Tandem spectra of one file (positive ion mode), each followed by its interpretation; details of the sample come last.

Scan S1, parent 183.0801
**Major (> 30 %)** 105.0334 [C7H5O+]
**Moderate (10–30 %)** 122.0989, 106.0365
**Minor (≤ 10 %)** 181.1217, 181.0556, 164.9566, 162.9687, 158.0479, 147.0433, 141.0718 [C11H9+], 138.0706, 137.0820, 137.0634, 132.9545, 124.0904, 116.0604, 115.0570, 107.0839, 97.9683, 81.0321 [C5H5O+], 58.0317
Interpretation: C13H11O+; most likely C13H10O as [M+H]+. No structure assigned. RT 14.3 min.
Structure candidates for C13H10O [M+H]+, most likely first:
Benzophenone, O=C(c1ccccc1)c1ccccc1, p=0.43
Atractylodin, CC=CC#CC#CC=Cc1ccco1, p=0.06
none of these, p=0.51

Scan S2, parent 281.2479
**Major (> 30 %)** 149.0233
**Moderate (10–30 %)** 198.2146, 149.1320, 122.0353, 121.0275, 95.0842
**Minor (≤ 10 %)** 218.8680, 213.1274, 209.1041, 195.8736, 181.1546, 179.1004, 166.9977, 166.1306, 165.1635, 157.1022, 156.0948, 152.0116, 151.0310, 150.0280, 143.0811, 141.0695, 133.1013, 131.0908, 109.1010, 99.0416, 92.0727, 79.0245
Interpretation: Ion formula probably C18H33O2+. Much of the strong signal is not assigned to this ion. RT 14.7 min.

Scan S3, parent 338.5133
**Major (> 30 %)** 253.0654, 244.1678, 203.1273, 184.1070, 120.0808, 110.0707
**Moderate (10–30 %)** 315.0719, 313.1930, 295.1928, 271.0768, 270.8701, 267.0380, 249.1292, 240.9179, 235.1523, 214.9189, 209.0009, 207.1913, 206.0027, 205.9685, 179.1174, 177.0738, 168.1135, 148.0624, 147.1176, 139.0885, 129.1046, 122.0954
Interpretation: Unassigned. RT 17.5 min.

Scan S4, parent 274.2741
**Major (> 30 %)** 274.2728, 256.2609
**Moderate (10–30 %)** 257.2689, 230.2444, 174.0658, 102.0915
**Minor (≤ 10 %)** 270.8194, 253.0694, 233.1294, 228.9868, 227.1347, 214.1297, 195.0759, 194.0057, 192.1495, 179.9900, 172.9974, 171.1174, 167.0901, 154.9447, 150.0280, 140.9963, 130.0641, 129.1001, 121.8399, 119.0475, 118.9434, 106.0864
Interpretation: Ion formula probably C16H36NO2+. RT 18.0 min.

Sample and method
Instrument: maXis
Run type: blank
Dataset: Cave Bacteria Metabolic Profiling
MassIVE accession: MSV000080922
